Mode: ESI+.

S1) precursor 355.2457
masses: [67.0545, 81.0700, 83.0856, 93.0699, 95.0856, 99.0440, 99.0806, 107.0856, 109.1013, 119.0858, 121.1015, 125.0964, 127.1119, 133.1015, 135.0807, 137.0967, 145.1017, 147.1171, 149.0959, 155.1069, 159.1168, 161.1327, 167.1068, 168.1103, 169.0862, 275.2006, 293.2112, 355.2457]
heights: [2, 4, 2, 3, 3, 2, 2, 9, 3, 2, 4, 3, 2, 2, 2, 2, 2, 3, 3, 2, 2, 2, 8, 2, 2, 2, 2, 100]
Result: [M+Na]+ of C18H36O5; a weak lead is 9,10,11-trihydroxyoctadecanoic acid, CCCCCCCC(O)C(O)C(O)CCCCCCCC(=O)O or something close to it. This ion alone may not settle the call. It comes off at 4.4 min.
Peaks: 67.0545 C5H7+ | 81.0700 C6H9+ | 83.0856 C6H11+ | 93.0699 C7H9+ | 95.0856 C7H11+ | 99.0440 C5H7O2+ | 99.0806 C6H11O+ | 107.0856 C8H11+ | 109.1013 C8H13+ | 119.0858 C9H11+ | 121.1015 C9H13+ | 125.0964 C8H13O+ | 127.1119 C8H15O+ | 133.1015 C10H13+ | 135.0807 C9H11O+ | 137.0967 C9H13O+ | 145.1017 C11H13+ | 147.1171 C11H15+ | 149.0959 C10H13O+ | 155.1069 C9H15O2+ | 159.1168 C12H15+ | 161.1327 C12H17+ | 167.1068 C10H15O2+ | 169.0862 C9H13O3+ | 355.2457 precursor

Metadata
Sample origin: Homo sapiens
MS platform: Q Exactive
Study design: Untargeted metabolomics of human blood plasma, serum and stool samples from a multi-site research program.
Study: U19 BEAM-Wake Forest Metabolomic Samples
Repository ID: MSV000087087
